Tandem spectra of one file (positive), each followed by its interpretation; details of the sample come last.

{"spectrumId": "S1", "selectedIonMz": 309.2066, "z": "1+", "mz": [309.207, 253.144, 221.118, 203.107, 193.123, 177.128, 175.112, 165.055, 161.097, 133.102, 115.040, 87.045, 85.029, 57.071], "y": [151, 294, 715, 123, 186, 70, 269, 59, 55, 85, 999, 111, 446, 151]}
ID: Likely formula C18H28O4 ([M+H]+, ion C18H29O4+). Confidence 0.83. Retention 831 s.
Peak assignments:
  m/z 309.207 C18H29O4+ precursor
  m/z 253.144 C14H21O4+ (loss of C4H8)
  m/z 221.118 C13H17O3+ (loss of C5H12O)
  m/z 193.123 C12H17O2+
  m/z 177.128 C12H17O+
  m/z 175.112 C12H15O+
  m/z 165.055 C9H9O3+
  m/z 161.097 C11H13O+
  m/z 133.102 C10H13+
  m/z 115.040 C5H7O3+
  m/z 87.045 C4H7O2+
  m/z 85.029 C4H5O2+
  m/z 57.071 C4H9+

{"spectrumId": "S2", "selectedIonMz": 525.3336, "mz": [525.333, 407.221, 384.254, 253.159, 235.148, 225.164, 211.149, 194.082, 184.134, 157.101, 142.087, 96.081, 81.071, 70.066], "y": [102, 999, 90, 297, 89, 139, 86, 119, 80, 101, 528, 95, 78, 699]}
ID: Low-mass fragments fit 157.101 C12H13+, 142.087 C7H12NO2+, 96.081 C6H10N+, 81.071 C6H9+. Retention 831 s.

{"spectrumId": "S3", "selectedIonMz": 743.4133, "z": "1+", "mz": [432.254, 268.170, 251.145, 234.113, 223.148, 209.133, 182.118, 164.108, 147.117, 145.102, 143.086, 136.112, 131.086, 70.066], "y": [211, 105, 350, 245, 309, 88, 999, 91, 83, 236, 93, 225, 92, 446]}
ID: [M+H]+ of C40H58N2O11; a weak lead is CC(C=CC=CC=CCNC(=O)C(CC(C)C)OC1OC(CO)C(O)C(O)C1O)=CC=CC=C(C)C(O)CC(=O)NC(C)=CC=CC=CC(C)C(=O)O or something close to it. Confidence 0.51. Retention 832 s.
Ranked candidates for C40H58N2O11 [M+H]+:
  0.25 CC(C=CC=CC=CCNC(=O)C(CC(C)C)OC1OC(CO)C(O)C(O)C1O)=CC=CC=C(C)C(O)CC(=O)NC(C)=CC=CC=CC(C)C(=O)O
  0.03 CC(C=CC=CC=CCNC(=O)C(O)CC(C)C)=CC=CC=C(C)C(O)CC(=O)NC(C)=CC=CC=CC(C)C(=O)OC1OC(CO)C(O)C(O)C1O
  0.72 none of these
Peak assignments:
  m/z 432.254 C28H34NO3+
  m/z 268.170 C18H22NO+
  m/z 251.145 C18H19O+
  m/z 234.113 C13H16NO3+
  m/z 223.148 C17H19+
  m/z 209.133 C16H17+
  m/z 182.118 C10H16NO2+
  m/z 164.108 C10H14NO+
  m/z 147.117 C11H15+
  m/z 145.102 C11H13+
  m/z 143.086 C11H11+
  m/z 136.112 C9H14N+
  m/z 131.086 C10H11+
  m/z 70.066 C4H8N+

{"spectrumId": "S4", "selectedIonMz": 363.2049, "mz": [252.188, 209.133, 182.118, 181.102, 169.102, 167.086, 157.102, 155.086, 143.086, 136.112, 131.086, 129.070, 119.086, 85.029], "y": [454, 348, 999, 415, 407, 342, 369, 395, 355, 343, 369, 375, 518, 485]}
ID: Low-mass fragments fit 169.102 C13H13+, 157.102 C12H13+, 155.086 C12H11+, 143.086 C11H11+, 136.112 C9H14N+, 131.086 C10H11+, 129.070 C10H9+, 119.086 C9H11+, 85.029 C4H5O2+. Retention 832 s.

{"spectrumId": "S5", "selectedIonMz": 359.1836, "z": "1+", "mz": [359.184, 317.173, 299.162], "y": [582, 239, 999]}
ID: Likely formula C19H28O5 ([M+Na]+, ion C19H28NaO5+). Confidence 0.85. Retention 833 s.
Peak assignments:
  m/z 359.184 C19H28NaO5+ precursor
  m/z 317.173 C17H26NaO4+ (loss of C2H2O)
  m/z 299.162 C17H24NaO3+ (loss of C2H4O2)

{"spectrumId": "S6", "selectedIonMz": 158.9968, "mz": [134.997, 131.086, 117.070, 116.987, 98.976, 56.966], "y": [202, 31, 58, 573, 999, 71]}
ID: Reads as inorganic or metal-containing ion. Confidence 0.80. Retention 833 s.

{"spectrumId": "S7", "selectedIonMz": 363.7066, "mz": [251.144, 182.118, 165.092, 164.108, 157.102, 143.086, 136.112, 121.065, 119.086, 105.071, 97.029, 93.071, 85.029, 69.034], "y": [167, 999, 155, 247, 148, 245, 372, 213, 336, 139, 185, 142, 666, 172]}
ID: Low-mass fragments fit 157.102 C12H13+, 143.086 C11H11+, 136.112 C9H14N+, 121.065 C8H9O+, 119.086 C9H11+, 105.071 C8H9+, 97.029 C5H5O2+, 93.071 C7H9+, 85.029 C4H5O2+. Retention 833 s.

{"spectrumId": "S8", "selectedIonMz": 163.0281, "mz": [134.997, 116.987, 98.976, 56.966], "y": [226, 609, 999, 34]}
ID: Reads as inorganic or metal-containing ion. Confidence 0.80. Retention 834 s.

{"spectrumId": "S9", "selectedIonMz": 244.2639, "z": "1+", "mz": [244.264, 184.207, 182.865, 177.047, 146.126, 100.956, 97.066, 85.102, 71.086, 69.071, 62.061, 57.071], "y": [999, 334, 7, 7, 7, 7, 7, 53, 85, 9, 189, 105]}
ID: [M+H]+ of C15H33NO; a weak lead is 2-(tridecan-2-ylamino)ethanol, CCCCCCCCCCCC(C)NCCO or something close to it. Confidence 0.67. Retention 835 s.
Ranked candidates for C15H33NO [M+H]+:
  0.67 2-(tridecan-2-ylamino)ethanol, CCCCCCCCCCCC(C)NCCO
  0.14 1-(tridecan-2-ylamino)ethanol, CCCCCCCCCCCC(C)NC(C)O
  0.19 none of these
Peak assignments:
  m/z 244.264 C15H34NO+ precursor
  m/z 184.207 C12H26N+ (loss of C3H8O)
  m/z 85.102 C6H13+
  m/z 71.086 C5H11+
  m/z 62.061 C2H8NO+
  m/z 57.071 C4H9+

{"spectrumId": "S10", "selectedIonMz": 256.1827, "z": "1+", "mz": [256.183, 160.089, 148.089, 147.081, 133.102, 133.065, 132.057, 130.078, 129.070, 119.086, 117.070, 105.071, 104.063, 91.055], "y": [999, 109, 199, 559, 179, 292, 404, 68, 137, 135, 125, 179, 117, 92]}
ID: Low-mass fragments fit 133.102 C10H13+, 129.070 C10H9+, 119.086 C9H11+, 117.070 C9H9+, 105.071 C8H9+, 91.055 C7H7+. Commonly read as 91.055 (benzyl or tropylium), though other structures fit. Retention 836 s.

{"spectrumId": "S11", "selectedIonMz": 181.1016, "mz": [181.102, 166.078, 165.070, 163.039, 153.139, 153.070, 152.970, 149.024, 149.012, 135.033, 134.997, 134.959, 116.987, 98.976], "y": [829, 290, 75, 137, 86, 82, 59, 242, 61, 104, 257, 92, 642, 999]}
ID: Tentative composition C14H13+. Possibly formed in the source. Much of the strong signal is not assigned to this ion. Retention 838 s.

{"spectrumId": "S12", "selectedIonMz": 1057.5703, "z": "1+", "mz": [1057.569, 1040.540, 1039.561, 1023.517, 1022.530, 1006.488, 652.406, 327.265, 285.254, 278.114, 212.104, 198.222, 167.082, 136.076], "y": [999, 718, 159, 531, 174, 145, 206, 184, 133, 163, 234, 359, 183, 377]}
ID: Likely formula C49H76N12O14 ([M+H]+, ion C49H77N12O14+). Likely class: Carboxylic acids and derivatives. Confidence 0.98. Retention 838 s.
Ranked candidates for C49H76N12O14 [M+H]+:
  0.17 Iturin A-4, CC(C)CCCCCCCCCC1CC(O)=NC(CC(N)=O)C(O)=NC(Cc2ccc(O)cc2)C(O)=NC(CC(N)=O)C(O)=NC(CCC(N)=O)C(=O)N2CCCC2C(O)=NC(CC(N)=O)C(O)=NC(CO)C(O)=N1
  0.04 C-15 iturin A, CCC(C)CCCCCCCCC1CC(=O)NC(CC(N)=O)C(=O)NC(Cc2ccc(O)cc2)C(=O)NC(CC(N)=O)C(=O)NC(CCC(N)=O)C(=O)N2CCCC2C(=O)NC(CC(N)=O)C(=O)NC(CO)C(=O)N1
  0.79 none of these
Peak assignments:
  m/z 1057.569 C49H77N12O14+ precursor
  m/z 1039.561 C49H75N12O13+ (loss of H2O)
  m/z 327.265 C18H35N2O3+
  m/z 285.254 C16H33N2O2+
  m/z 278.114 C13H16N3O4+
  m/z 212.104 C9H14N3O3+
  m/z 198.222 C13H28N+
  m/z 167.082 C8H11N2O2+
  m/z 136.076 C8H10NO+

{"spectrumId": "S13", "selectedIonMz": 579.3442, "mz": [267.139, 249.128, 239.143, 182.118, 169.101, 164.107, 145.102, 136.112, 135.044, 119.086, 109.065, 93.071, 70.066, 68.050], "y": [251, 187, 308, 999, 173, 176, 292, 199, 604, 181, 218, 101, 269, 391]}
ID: Tentative composition C34H47N2O6+. Confidence 0.81. Retention 840 s.
Peak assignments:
  m/z 267.139 C18H19O2+
  m/z 249.128 C18H17O+
  m/z 239.143 C17H19O+
  m/z 182.118 C10H16NO2+
  m/z 169.101 C13H13+
  m/z 164.107 C10H14NO+
  m/z 145.102 C11H13+
  m/z 136.112 C9H14N+
  m/z 135.044 C8H7O2+
  m/z 119.086 C9H11+
  m/z 109.065 C7H9O+
  m/z 93.071 C7H9+
  m/z 70.066 C4H8N+
  m/z 68.050 C4H6N+

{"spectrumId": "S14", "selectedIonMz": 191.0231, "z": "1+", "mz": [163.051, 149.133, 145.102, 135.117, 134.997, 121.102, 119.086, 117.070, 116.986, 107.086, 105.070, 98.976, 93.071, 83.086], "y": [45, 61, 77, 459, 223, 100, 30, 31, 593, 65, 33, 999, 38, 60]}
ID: Probably not a sample metabolite as such: calcium adduct ion, CaC5H11O5+. A better scan would help confirm this. Confidence 0.87. Retention 841 s.

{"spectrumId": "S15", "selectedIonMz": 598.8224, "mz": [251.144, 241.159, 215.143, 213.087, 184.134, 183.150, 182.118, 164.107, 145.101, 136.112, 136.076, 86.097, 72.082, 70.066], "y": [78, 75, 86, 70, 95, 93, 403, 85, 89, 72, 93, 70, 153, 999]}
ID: Low-mass fragments fit 164.107 C10H14NO+, 145.101 C11H13+, 136.112 C9H14N+, 136.076 C8H10NO+, 86.097 C5H12N+. Retention 841 s.

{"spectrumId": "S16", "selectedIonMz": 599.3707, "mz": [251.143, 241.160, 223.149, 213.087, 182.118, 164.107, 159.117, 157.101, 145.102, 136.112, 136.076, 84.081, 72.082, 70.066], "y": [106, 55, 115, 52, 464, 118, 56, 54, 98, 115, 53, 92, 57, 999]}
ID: Tentative composition C34H51N2O7+. Confidence 0.78. Retention 843 s.
Peak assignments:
  m/z 251.143 C18H19O+
  m/z 241.160 C17H21O+
  m/z 223.149 C17H19+
  m/z 213.087 C9H13N2O4+
  m/z 182.118 C10H16NO2+
  m/z 164.107 C10H14NO+
  m/z 159.117 C12H15+
  m/z 157.101 C12H13+
  m/z 145.102 C11H13+
  m/z 136.112 C9H14N+
  m/z 136.076 C8H10NO+
  m/z 84.081 C5H10N+
  m/z 72.082 C4H10N+
  m/z 70.066 C4H8N+

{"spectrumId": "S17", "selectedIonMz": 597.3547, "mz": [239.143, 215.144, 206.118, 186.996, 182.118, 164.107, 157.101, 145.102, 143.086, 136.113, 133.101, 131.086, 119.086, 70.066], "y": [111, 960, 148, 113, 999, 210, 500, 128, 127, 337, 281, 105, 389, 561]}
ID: Tentative composition C34H49N2O7+. Confidence 0.63. Retention 843 s.
Peak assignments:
  m/z 239.143 C17H19O+
  m/z 215.144 C15H19O+
  m/z 206.118 C12H16NO2+
  m/z 182.118 C10H16NO2+
  m/z 164.107 C10H14NO+
  m/z 157.101 C12H13+
  m/z 145.102 C11H13+
  m/z 143.086 C11H11+
  m/z 136.113 C9H14N+
  m/z 133.101 C10H13+
  m/z 131.086 C10H11+
  m/z 119.086 C9H11+
  m/z 70.066 C4H8N+

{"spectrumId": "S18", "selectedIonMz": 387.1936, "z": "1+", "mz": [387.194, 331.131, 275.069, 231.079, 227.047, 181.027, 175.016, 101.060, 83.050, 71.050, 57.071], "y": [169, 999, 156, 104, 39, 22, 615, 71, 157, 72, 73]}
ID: Tentative composition C21H27N2O5+. Retention 844 s.

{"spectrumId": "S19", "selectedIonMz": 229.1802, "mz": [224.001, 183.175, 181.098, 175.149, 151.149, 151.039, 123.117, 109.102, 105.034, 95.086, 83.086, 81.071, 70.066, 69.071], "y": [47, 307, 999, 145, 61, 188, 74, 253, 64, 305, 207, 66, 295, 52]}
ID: Neutral losses: CH2O2 to 183.175, 3 H2O to 175.149. Low-mass fragments fit 151.149 C11H19+, 123.117 C9H15+, 109.102 C8H13+, 95.086 C7H11+, 81.071 C6H9+. Retention 844 s.

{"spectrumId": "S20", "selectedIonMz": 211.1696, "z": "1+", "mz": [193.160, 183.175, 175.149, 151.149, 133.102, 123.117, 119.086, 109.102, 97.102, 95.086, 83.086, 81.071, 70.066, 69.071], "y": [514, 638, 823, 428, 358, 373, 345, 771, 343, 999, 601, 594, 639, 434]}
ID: Neutral losses: H2O to 193.160, CO to 183.175, 2 H2O to 175.149, C2H4O2 to 151.149. Low-mass fragments fit 151.149 C11H19+, 123.117 C9H15+, 109.102 C8H13+, 97.102 C7H13+, 95.086 C7H11+, 83.086 C6H11+, 81.071 C6H9+. Retention 845 s.

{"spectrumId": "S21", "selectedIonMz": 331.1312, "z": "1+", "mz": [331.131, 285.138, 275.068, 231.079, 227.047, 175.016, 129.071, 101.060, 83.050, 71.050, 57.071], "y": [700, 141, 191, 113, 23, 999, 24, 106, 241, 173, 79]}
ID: Tentative composition C12H24N2NaO5S+. The call may need more than this one scan. Confidence 0.66. Retention 845 s.
Peak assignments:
  m/z 331.131 C12H24N2NaO5S+ precursor
  m/z 275.068 C8H16N2NaO5S+ (loss of C4H8)
  m/z 231.079 C7H16N2NaO3S+
  m/z 101.060 C5H9O2+
  m/z 83.050 C5H7O+
  m/z 71.050 C4H7O+
  m/z 57.071 C4H9+

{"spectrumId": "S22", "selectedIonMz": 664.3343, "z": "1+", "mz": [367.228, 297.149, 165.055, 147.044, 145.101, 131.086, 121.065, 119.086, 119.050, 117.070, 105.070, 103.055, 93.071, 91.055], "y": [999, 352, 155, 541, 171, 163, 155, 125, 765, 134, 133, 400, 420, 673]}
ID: Tentative composition C34H50NO12+. Confidence 0.78. Retention 845 s.
Peak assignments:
  m/z 367.228 C24H31O3+
  m/z 297.149 C19H21O3+
  m/z 165.055 C9H9O3+
  m/z 147.044 C9H7O2+
  m/z 145.101 C11H13+
  m/z 131.086 C10H11+
  m/z 121.065 C8H9O+
  m/z 119.086 C9H11+
  m/z 119.050 C8H7O+
  m/z 117.070 C9H9+
  m/z 105.070 C8H9+
  m/z 103.055 C8H7+
  m/z 93.071 C7H9+
  m/z 91.055 C7H7+

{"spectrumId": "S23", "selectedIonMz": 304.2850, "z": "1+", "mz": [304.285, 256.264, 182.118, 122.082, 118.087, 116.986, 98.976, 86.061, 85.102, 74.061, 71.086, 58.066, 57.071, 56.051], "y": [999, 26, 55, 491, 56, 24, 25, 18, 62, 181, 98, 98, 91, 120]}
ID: [M+H]+ of C17H37NO3; a weak lead is N,N-bis(2-hydroxyethyl)tridecan-1-amine oxide, CCCCCCCCCCCCC[N+]([O-])(CCO)CCO or something close to it. Confidence 0.50. Retention 846 s.
Ranked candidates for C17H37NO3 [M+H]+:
  0.50 N,N-bis(2-hydroxyethyl)tridecan-1-amine oxide, CCCCCCCCCCCCC[N+]([O-])(CCO)CCO
  0.03 CCCCCCCCCCCC(C)[N+]([O-])(CCO)CCO (in silico)
  0.47 none of these
Peak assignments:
  m/z 304.285 C17H38NO3+ precursor
  m/z 256.264 C16H34NO+ (loss of CH4O2)
  m/z 122.082 C4H12NO3+
  m/z 118.087 C5H12NO2+
  m/z 85.102 C6H13+
  m/z 74.061 C3H8NO+
  m/z 71.086 C5H11+
  m/z 58.066 C3H8N+
  m/z 57.071 C4H9+
  m/z 56.051 C3H6N+

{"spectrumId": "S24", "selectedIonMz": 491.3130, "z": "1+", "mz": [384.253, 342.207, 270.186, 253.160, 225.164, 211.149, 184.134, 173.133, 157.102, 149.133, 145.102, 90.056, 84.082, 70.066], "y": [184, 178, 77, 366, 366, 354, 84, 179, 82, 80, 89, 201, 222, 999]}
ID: Tentative composition C27H43N2O6+. Confidence 0.76. Retention 847 s.
Peak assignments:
  m/z 384.253 C21H36O6+•
  m/z 270.186 C18H24NO+
  m/z 253.160 C18H21O+
  m/z 225.164 C17H21+
  m/z 211.149 C16H19+
  m/z 184.134 C10H18NO2+
  m/z 173.133 C13H17+
  m/z 157.102 C12H13+
  m/z 149.133 C11H17+
  m/z 145.102 C11H13+
  m/z 90.056 C3H8NO2+
  m/z 84.082 C5H10N+
  m/z 70.066 C4H8N+

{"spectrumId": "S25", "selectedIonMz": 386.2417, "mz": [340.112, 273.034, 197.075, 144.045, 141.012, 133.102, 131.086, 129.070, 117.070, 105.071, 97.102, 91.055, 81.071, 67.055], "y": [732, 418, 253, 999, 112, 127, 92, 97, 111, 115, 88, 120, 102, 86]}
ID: The ion is C24H33O4+. What was isolated is the M+1 isotope of that ion. Retention 848 s.

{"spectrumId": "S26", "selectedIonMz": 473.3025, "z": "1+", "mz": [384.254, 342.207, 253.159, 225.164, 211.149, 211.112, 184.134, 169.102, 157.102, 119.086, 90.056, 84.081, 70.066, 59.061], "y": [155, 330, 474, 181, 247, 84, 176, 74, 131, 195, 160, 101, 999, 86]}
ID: Tentative composition C27H41N2O5+. This ion alone may not settle the call. Confidence 0.74. Retention 849 s.
Peak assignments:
  m/z 384.254 C24H34NO3+ (loss of C3H7NO2)
  m/z 342.207 C21H28NO3+
  m/z 253.159 C18H21O+
  m/z 225.164 C17H21+
  m/z 211.149 C16H19+
  m/z 211.112 C15H15O+
  m/z 184.134 C10H18NO2+
  m/z 169.102 C13H13+
  m/z 157.102 C12H13+
  m/z 119.086 C9H11+
  m/z 90.056 C3H8NO2+
  m/z 84.081 C5H10N+
  m/z 70.066 C4H8N+
  m/z 59.061 C2H7N2+

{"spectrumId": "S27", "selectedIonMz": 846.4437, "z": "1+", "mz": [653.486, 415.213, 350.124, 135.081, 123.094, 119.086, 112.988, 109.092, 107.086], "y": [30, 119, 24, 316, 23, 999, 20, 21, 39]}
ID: Low-mass fragments fit 135.081 C9H11O+, 119.086 C9H11+. Retention 850 s.

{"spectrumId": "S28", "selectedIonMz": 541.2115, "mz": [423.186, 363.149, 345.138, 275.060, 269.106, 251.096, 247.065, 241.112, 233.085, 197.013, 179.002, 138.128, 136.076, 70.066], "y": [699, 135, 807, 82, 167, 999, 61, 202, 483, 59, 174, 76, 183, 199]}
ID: Low-mass fragments fit 138.128 C9H16N+, 136.076 C8H10NO+. Commonly read as 136.076 (tyrosine immonium), though other structures fit. Retention 850 s.

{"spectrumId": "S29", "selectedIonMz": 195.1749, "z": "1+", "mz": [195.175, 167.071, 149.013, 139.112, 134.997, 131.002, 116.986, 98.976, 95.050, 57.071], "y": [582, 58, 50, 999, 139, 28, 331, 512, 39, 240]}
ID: Likely formula C13H22O ([M+H]+, ion C13H23O+). Confidence 0.76. Retention 851 s.
Peak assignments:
  m/z 195.175 C13H23O+ precursor
  m/z 139.112 C9H15O+ (loss of C4H8)
  m/z 57.071 C4H9+

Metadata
Source: Bacillus amyloliquefaciens
Acquired on: Q Exactive
Preparation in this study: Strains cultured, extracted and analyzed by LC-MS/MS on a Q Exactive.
Strain: GZYCT-4
Project: Tiny Earth JGI strains Batch 1
